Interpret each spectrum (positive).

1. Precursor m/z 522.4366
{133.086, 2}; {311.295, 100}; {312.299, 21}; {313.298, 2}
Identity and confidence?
Composition C28H60NO7+; not identified further. Much of the strong signal is not assigned to this ion. tR 408 s.

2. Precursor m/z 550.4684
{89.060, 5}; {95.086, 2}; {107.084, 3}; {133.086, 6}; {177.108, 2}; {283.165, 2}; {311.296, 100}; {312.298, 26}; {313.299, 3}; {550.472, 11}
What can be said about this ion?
Best ion formula, uncertain: C30H64NO7+. Much of the strong signal is not assigned to this ion. tR 411 s.

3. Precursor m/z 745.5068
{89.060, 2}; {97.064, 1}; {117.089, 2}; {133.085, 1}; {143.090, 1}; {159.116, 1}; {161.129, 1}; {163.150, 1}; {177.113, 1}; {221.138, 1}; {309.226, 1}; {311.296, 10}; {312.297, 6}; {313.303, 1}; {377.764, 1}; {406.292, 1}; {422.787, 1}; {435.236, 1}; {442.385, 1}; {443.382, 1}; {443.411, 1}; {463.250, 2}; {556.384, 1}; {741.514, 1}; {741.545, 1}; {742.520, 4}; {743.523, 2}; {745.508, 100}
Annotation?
Best ion formula, uncertain: C38H74NaO12+. A better scan would help confirm this. tR 416 s.

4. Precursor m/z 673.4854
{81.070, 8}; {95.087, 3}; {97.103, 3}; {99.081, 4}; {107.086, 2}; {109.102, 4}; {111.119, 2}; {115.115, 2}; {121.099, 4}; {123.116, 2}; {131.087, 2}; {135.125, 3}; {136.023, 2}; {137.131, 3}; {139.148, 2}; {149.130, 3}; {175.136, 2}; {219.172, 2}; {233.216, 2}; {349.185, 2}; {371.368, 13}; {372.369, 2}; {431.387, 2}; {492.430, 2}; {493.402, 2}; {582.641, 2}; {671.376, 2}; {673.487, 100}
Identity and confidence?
Low-mass fragments fit 139.148 C10H19+, 109.102 C8H13+, 99.081 C6H11O+, 81.070 C6H9+. Formula: undetermined. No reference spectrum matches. tR 417 s.

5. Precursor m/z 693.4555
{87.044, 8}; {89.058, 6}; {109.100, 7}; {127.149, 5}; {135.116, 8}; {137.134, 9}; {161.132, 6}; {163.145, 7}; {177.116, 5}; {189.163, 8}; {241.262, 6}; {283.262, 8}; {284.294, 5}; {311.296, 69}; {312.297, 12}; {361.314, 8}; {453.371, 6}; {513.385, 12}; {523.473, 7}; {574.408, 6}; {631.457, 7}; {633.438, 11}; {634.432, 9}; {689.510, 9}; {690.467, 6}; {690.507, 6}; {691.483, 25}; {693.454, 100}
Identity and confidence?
Low-mass fragments fit 161.132 C12H17+, 135.116 C10H15+, 127.149 C9H19+, 87.044 C4H7O2+. Formula: undetermined. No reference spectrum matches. tR 419 s.

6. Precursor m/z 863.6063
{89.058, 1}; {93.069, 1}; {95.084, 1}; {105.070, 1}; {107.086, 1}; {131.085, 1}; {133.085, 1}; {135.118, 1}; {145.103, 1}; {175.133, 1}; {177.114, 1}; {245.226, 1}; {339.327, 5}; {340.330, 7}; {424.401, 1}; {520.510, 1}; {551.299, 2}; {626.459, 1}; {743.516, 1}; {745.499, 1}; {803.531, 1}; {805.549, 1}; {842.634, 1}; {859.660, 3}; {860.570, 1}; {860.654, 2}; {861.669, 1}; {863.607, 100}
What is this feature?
Low-mass fragments fit 131.085 C10H11+, 107.086 C8H11+, 105.070 C8H9+, 93.069 C7H9+. Formula: undetermined. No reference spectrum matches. tR 421 s.

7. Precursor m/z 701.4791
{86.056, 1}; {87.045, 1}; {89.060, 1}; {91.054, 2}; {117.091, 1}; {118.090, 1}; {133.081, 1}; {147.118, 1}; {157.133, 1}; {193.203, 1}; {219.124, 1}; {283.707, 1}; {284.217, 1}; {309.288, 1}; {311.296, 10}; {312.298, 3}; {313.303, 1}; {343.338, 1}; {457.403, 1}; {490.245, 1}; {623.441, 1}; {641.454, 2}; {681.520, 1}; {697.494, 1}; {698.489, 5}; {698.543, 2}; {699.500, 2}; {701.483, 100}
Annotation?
Best ion formula, uncertain: C36H70NaO11+. A better scan would help confirm this. tR 422 s.

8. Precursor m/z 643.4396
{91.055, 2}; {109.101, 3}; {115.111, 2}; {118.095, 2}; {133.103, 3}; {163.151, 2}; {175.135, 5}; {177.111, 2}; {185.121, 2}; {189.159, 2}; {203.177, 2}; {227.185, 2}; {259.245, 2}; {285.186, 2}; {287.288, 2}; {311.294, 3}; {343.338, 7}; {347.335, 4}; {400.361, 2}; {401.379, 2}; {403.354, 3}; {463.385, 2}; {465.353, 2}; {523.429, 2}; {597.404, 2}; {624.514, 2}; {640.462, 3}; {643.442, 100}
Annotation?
Best ion formula, uncertain: C33H64NaO10+. This ion alone may not settle the call. tR 422 s.

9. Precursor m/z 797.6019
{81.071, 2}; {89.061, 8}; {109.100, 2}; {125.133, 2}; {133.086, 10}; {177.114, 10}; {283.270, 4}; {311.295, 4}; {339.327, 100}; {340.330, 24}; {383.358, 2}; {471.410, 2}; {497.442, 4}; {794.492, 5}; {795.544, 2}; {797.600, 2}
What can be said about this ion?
Best ion formula, uncertain: C42H85O13+. This ion alone may not settle the call. tR 423 s.
Fragment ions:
  133.086 C6H13O3+
  311.295 C20H39O2+
  339.327 C22H43O2+
  797.600 C42H85O13+ precursor

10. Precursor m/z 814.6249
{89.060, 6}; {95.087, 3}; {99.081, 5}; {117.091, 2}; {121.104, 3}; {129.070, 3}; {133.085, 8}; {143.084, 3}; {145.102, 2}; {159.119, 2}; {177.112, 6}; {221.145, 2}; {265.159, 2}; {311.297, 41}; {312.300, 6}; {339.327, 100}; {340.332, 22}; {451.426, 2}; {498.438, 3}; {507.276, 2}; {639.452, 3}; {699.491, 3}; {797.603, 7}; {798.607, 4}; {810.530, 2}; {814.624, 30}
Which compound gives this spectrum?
C42H88NO13+; most likely C42H84O13 as [M+NH4]+. No structure assigned. tR 425 s.
Fragment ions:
  89.060 C4H9O2+
  99.081 C6H11O+
  133.085 C6H13O3+
  177.112 C8H17O4+
  339.327 C22H43O2+
  797.603 C42H85O13+ loss of NH3
  814.624 C42H88NO13+ precursor
Possible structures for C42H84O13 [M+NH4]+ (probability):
  CCCCCCCCCCCCCCCCCCCC(=O)OCCOCCOCCOCCOCCOCCOCCOCCOCCOCCOCCO (in silico): 0.19
  something else: 0.81

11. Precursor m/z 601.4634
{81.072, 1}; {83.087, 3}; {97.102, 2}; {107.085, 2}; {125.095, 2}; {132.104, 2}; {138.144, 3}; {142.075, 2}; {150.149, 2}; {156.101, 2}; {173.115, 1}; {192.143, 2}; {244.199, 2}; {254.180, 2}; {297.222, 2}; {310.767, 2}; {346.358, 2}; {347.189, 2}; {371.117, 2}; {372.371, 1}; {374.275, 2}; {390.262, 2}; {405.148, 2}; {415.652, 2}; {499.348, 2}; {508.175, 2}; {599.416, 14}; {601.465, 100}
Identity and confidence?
Best ion formula, uncertain: C32H66NaO8+. This ion alone may not settle the call. tR 425 s.

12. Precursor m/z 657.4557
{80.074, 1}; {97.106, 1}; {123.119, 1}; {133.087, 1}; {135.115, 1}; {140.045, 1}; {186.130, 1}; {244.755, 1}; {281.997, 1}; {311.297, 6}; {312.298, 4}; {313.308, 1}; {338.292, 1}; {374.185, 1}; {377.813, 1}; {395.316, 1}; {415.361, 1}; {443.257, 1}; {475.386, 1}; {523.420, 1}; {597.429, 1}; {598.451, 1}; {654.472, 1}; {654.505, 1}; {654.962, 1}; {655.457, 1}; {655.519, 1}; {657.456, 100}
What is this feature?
Best ion formula, uncertain: C34H66NaO10+. A better scan would help confirm this. tR 426 s.

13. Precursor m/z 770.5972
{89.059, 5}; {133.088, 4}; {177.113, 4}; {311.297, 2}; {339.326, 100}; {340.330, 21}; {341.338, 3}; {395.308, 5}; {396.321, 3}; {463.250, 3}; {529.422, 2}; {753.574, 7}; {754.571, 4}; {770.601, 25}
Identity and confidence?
C40H84NO12+; most likely C40H80O12 as [M+NH4]+. No structure assigned. tR 428 s.
Fragment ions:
  89.059 C4H9O2+
  339.326 C22H43O2+
  753.574 C40H81O12+ loss of NH3
  770.601 C40H84NO12+ precursor
Possible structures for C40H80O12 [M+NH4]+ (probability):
  CCCCCCCCCCCCCCCCCCCC(=O)OCCOCCOCCOCCOCCOCCOCCOCCOCCOCCO (in silico): 0.14
  CCCCCCCCC=CCCCCCCCCOCCOCCOCCOCCOCCOCCOCCOCCOCCOCCOCCO (in silico): 0.03
  something else: 0.83

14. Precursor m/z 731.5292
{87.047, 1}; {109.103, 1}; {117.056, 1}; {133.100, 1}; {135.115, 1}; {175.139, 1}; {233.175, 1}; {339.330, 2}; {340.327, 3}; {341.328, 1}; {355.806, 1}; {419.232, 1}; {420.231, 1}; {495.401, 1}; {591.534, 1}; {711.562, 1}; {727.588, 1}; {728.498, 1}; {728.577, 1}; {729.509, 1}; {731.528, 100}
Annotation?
Best ion formula, uncertain: C38H76NaO11+. This ion alone may not settle the call. tR 429 s.

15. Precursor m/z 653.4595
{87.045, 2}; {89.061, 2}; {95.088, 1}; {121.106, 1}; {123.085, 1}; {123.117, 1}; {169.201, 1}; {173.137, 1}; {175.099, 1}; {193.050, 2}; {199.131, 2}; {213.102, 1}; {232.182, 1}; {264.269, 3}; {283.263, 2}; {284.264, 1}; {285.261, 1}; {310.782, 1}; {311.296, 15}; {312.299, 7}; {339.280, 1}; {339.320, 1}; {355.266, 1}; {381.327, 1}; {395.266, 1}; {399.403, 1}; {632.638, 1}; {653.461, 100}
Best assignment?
Low-mass fragments fit 123.117 C9H15+, 89.061 C4H9O2+, 87.045 C4H7O2+. Formula: undetermined. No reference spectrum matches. tR 431 s.

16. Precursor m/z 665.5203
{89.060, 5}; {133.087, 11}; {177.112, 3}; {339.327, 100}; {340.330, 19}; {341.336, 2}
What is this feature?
Best ion formula, uncertain: C36H73O10+. This ion alone may not settle the call. tR 436 s.
Fragment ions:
  339.327 C22H43O2+

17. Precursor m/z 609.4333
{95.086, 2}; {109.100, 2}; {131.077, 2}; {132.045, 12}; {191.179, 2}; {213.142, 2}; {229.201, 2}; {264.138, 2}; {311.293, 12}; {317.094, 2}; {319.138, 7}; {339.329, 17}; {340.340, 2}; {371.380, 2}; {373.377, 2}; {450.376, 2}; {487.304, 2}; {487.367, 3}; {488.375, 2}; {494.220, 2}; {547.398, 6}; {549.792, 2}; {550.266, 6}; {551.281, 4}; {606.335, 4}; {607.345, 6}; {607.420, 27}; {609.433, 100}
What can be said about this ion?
Low-mass fragments fit 95.086 C7H11+. Formula: undetermined. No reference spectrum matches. tR 438 s.

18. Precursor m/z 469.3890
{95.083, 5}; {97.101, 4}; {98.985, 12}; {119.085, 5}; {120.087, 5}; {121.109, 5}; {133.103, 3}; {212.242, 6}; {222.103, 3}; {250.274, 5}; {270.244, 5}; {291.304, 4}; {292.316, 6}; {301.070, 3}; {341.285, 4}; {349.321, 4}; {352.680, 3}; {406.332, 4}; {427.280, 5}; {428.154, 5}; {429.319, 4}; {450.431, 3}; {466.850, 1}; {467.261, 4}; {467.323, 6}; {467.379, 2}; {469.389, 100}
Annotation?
Low-mass fragments fit 119.085 C9H11+, 97.101 C7H13+. Formula: undetermined. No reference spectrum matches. tR 443 s.

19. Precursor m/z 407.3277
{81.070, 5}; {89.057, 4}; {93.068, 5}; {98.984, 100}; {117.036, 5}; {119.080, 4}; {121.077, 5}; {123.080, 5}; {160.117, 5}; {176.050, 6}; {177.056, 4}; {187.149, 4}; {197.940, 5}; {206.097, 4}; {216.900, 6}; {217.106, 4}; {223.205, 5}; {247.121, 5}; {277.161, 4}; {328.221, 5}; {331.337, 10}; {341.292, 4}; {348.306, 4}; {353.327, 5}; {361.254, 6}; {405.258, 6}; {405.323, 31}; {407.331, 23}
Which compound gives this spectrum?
Best ion formula, uncertain: C22H48O4P+. Likely class: Organic phosphoric acids and derivatives. tR 446 s.
Fragment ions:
  81.070 C6H9+
  98.984 H4O4P+
  123.080 C8H11O+
  223.205 C15H27O+ loss of C7H21O3P
  407.331 C22H48O4P+ precursor

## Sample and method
Organism: Homo sapiens
Instrument: maXis
Preparation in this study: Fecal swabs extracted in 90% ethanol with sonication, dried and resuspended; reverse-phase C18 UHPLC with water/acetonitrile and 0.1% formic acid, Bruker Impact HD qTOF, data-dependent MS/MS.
Material: feces (swab extract)
Extract: 90% ethanol
Title: AMG 500 09202016
Accession: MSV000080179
